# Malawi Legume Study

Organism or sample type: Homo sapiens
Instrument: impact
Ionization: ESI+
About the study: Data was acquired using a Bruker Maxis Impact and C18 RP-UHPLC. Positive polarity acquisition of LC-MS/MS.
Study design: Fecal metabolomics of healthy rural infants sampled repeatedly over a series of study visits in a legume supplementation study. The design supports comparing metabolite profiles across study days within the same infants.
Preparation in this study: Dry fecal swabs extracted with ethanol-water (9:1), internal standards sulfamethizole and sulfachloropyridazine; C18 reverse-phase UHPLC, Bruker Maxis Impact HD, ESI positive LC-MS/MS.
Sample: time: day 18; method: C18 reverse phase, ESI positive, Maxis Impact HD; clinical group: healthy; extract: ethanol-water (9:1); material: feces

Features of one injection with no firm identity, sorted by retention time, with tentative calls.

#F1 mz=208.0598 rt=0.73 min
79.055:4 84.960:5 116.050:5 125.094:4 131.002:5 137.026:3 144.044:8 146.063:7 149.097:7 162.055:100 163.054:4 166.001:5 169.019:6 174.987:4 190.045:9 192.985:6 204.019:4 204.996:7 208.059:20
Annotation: C10H10NO4+; most likely C10H9NO4 as [M+H]+. No structure assigned. This scan alone may not settle the call. Estimated probability 0.90.
Assigned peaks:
- 116.050: C8H6N+ (loss of C2H4O4)
- 144.044: C9H6NO+ (loss of CH2O2 + H2O)
- 162.055: C9H8NO2+ (loss of CH2O2)
- 208.059: C10H10NO4+ precursor
Ranked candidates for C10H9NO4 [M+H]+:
- 2-(6-hydroxy-2-oxo-1,3-dihydroindol-3-yl)acetic acid, O=C(O)CC1C(=O)Nc2cc(O)ccc21 (0.07)
- 2-(7-hydroxy-2-oxo-1,3-dihydroindol-3-yl)acetic acid, O=C(O)CC1C(=O)Nc2c(O)cccc21 (0.06)
- 2-(5-hydroxy-2-oxo-1,3-dihydroindol-3-yl)acetic acid, O=C(O)CC1C(=O)Nc2ccc(O)cc21 (in silico) (0.04)
- other (0.83)

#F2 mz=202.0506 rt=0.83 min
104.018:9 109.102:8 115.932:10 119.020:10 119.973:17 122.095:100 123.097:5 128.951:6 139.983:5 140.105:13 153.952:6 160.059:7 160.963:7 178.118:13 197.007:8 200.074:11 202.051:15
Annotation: [M+Na]+ of C6H13NO3S; best candidate, uncertain: Cyclamate, O=S(=O)(O)NC1CCCCC1. Likely class: Organic sulfuric acids and derivatives. This scan alone may not settle the call. Estimated probability 0.69.
Assigned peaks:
- 122.095: C6H13NNa+ (loss of SO3)
- 202.051: C6H13NNaO3S+ precursor
Ranked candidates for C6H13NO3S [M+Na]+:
- Cyclamate, O=S(=O)(O)NC1CCCCC1 (0.69)
- other (0.31)

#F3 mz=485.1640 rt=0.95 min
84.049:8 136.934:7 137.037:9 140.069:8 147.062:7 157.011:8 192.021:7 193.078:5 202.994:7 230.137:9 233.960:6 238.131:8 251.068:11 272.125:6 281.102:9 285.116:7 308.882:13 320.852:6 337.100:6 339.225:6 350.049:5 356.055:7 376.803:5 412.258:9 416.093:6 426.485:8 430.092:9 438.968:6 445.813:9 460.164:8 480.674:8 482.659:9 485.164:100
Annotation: Best ion formula, uncertain: C20H30NaO12+. Another ion of the same compound would help confirm this.

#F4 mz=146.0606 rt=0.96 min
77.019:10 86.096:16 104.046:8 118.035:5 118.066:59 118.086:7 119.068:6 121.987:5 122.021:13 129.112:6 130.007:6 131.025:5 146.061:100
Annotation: Ion formula C9H8NO+; adduct and structure open. This scan alone may not settle the call.

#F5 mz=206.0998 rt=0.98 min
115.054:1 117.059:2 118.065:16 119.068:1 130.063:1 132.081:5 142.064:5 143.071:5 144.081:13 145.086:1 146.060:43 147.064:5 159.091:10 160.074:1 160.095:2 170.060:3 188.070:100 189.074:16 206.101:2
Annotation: Low-mass fragments fit 144.081 C10H10N+, 132.081 C9H10N+, 118.065 C8H8N+.

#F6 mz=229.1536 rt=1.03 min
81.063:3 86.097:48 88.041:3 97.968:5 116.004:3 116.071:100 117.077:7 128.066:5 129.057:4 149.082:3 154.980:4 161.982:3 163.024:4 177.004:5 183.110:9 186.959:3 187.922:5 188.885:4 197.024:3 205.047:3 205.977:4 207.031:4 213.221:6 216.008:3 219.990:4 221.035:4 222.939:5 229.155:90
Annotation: C11H21N2O3+; most likely C11H20N2O3 as [M+H]+. No structure assigned. Likely class: Carboxylic acids and derivatives. This scan alone may not settle the call. Estimated probability 0.90.
Assigned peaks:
- 86.097: C5H12N+
- 116.071: C5H10NO2+
- 229.155: C11H21N2O3+ precursor
Ranked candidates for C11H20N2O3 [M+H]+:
- H-Ile-Pro-OH, CCC(C)C(N)C(=O)N1CCCC1C(=O)O (0.15)
- Leucylproline, CC(C)CC(N)C(=O)N1CCCC1C(=O)O (0.05)
- other (0.80)

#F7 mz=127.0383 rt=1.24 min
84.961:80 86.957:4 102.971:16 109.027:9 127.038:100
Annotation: Reads as inorganic or metal-containing ion. Estimated probability 0.80.

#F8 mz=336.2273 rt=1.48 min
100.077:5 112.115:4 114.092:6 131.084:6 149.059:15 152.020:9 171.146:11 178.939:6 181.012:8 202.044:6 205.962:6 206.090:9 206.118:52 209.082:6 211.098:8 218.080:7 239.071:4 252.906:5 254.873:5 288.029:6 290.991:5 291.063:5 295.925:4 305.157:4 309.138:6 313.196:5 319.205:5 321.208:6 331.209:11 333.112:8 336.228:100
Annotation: Ion formula C18H30N3O3+; adduct and structure open. This scan alone may not settle the call.

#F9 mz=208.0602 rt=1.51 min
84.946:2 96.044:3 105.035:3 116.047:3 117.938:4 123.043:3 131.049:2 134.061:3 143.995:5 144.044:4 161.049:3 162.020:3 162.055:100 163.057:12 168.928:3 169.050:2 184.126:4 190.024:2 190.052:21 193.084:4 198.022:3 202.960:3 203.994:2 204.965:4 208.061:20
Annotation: C10H10NO4+; most likely C10H9NO4 as [M+H]+. No structure assigned. This scan alone may not settle the call. Estimated probability 0.88.
Assigned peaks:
- 144.044: C9H6NO+ (loss of CH2O2 + H2O)
- 162.055: C9H8NO2+ (loss of CH2O2)
- 208.061: C10H10NO4+ precursor

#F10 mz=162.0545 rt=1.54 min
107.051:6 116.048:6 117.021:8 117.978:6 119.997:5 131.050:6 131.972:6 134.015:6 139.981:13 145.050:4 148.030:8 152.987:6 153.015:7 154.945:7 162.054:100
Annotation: Ion formula C9H8NO2+; adduct and structure open. This scan alone may not settle the call.

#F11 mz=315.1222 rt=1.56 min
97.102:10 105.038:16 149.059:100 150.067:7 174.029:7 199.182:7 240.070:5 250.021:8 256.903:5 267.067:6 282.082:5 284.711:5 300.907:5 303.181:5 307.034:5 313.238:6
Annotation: [M+H]+ of C18H18O5; best candidate, uncertain: Diethylene glycol dibenzoate, O=C(OCCOCCOC(=O)c1ccccc1)c1ccccc1.

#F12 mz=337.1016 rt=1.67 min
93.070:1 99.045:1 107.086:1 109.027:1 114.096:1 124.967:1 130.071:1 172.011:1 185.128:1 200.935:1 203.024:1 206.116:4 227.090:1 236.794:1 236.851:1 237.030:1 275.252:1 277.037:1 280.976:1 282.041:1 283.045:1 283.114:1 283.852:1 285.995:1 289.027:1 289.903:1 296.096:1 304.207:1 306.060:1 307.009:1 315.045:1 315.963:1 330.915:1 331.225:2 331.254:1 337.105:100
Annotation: Losses from the precursor: CH5N to 306.060. Low-mass fragments fit 107.086 C8H11+, 93.070 C7H9+.

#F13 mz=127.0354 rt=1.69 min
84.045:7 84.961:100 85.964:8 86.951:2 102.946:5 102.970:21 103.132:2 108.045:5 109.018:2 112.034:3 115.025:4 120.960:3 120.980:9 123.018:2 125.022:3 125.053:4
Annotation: Reads as inorganic or metal-containing ion. Estimated probability 0.80.

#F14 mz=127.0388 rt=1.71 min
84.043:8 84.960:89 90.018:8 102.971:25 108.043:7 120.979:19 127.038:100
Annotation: Reads as inorganic or metal-containing ion. Estimated probability 0.80.

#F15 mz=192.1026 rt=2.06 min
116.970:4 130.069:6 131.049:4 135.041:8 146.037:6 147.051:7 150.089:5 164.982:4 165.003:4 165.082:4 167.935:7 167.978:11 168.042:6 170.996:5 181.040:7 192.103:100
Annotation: Best ion formula, uncertain: C11H14NO2+. This scan alone may not settle the call.

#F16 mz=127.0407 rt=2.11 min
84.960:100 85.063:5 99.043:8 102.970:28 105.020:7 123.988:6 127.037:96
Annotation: Reads as inorganic or metal-containing ion. Estimated probability 0.80.
